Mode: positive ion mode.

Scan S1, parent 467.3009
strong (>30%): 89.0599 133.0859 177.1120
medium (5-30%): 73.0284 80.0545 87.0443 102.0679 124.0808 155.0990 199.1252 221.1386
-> By mass alone: 89.0599 C4H9O2+, 87.0443 C4H7O2+, 73.0284 C3H5O2+. Formula: undetermined. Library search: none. tR 4.0 min.

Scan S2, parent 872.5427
strong (>30%): 89.0598 [C4H9O2+] 133.0859 [C6H13O3+]
medium (5-30%): 87.0442 [C4H7O2+] 131.0702 [C6H11O3+] 177.1118 [C8H17O4+]
-> Likely OCCOCCOCCOCCOCCOCCOCCOCCOCCOCCOCCOCCOCCOCCOCCOCCOCCOCCOCCO (C38H78O20, [M+NH4]+). Likely class: Organooxygen compounds. tR 4.0 min.
Structure candidates for C38H78O20 [M+NH4]+, most likely first: OCCOCCOCCOCCOCCOCCOCCOCCOCCOCCOCCOCCOCCOCCOCCOCCOCCOCCOCCO: 0.73; not listed: 0.27

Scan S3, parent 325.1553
strong (>30%): 107.0494 [C7H7O+] 120.0809 [C8H10N+] 150.0914 [C9H12NO+] 219.1130 [C12H15N2O2+] 325.1552 [C19H21N2O3+ (precursor)]
medium (5-30%): 127.0502 [C5H7N2O2+] 128.0580 134.0964 [C9H12N+] 147.0441 [C9H7O2+] 149.0838 178.0862 [C10H12NO2+] 238.1228 [C16H16NO+ loss of C3H5NO2] 297.1599 [C18H21N2O2+ loss of CO]
weak (<5%): 252.1380 [C17H18NO+ loss of C2H3NO2]
-> Tentatively Cyclo(Phenylalanyl-N-methyltyrosyl), CN1C(=O)C(Cc2ccccc2)NC(=O)C1Cc1ccc(O)cc1 or a related isomer (C19H20N2O3, [M+H]+). Likely class: Carboxylic acids and derivatives. tR 4.0 min.
Structure candidates for C19H20N2O3 [M+H]+, most likely first: Cyclo(Phenylalanyl-N-methyltyrosyl), CN1C(=O)C(Cc2ccccc2)NC(=O)C1Cc1ccc(O)cc1: 0.69; not listed: 0.31

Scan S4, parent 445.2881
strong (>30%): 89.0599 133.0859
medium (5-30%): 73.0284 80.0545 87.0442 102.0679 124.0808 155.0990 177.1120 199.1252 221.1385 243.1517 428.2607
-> By mass alone: 89.0599 C4H9O2+, 87.0442 C4H7O2+, 73.0284 C3H5O2+. Formula: undetermined. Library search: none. tR 4.0 min.

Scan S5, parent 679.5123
strong (>30%): 679.5119 [C36H67N6O6+ (precursor)]
medium (5-30%): 100.1123 [C6H14N+] 182.1539 [C11H20NO+] 209.1649 [C12H21N2O+] 210.1488 [C12H20NO2+] 326.2805 [C18H36N3O2+] 336.2286 [C18H30N3O3+] 435.3338 [C24H43N4O3+] 452.3589 [C24H46N5O3+] 661.5029 [C36H65N6O5+ loss of H2O]
weak (<5%): 83.0855 [C6H11+] 128.0706 [C6H10NO2+] 226.1915 [C12H24N3O+] 227.1753 [C12H23N2O2+] 228.1600 [C12H22NO3+] 309.2537 [C18H33N2O2+] 436.3170 [C24H42N3O4+] 552.4476 [C30H58N5O4+]
-> Tentatively O=C1CCCCC(=O)NCCCCCCNC(=O)CCCCC(=O)NCCCCCCNC(=O)CCCCC(=O)NCCCCCCN1 or a related isomer (C36H66N6O6, [M+H]+). Likely class: Lactams. tR 4.0 min.
Structure candidates for C36H66N6O6 [M+H]+, most likely first: O=C1CCCCC(=O)NCCCCCCNC(=O)CCCCC(=O)NCCCCCCNC(=O)CCCCC(=O)NCCCCCCN1: 0.35; not listed: 0.65

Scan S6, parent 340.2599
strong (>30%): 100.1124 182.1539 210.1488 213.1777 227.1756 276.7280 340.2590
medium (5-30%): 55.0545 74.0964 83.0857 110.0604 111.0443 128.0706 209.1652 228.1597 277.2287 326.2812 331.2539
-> By mass alone: 110.0604 C6H8NO+, 100.1124 C6H14N+, 83.0857 C6H11+, 74.0964 C4H12N+, 55.0545 C4H7+. Formula: undetermined. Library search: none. tR 4.0 min.

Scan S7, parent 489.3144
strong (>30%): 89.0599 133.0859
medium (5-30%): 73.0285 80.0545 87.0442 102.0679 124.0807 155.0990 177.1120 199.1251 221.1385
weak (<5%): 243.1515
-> By mass alone: 89.0599 C4H9O2+, 87.0442 C4H7O2+, 73.0285 C3H5O2+. Formula: undetermined. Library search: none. tR 4.1 min.

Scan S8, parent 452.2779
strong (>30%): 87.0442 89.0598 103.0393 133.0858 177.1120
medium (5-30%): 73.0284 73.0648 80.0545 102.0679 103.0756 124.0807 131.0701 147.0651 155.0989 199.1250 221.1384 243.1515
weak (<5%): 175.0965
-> Tentative formulas, best first: C21H43NO7P+ 0.57. The first would be C21H42NO7P as [M+H]+. If C21H43NO7P+: fragment formulas: 177.1120 C8H17O4+, 175.0965 C8H15O4+, 147.0651 C6H11O4+, 133.0858 C6H13O3+, 131.0701 C6H11O3+, 103.0756 C5H11O2+, 103.0393 C4H7O3+, 89.0598 C4H9O2+, 87.0442 C4H7O2+, 73.0648 C4H9O+, 73.0284 C3H5O2+. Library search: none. tR 4.0 min.

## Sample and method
Species named by the depositors: Cyanobacteria
Acquired on: Q Exactive
Study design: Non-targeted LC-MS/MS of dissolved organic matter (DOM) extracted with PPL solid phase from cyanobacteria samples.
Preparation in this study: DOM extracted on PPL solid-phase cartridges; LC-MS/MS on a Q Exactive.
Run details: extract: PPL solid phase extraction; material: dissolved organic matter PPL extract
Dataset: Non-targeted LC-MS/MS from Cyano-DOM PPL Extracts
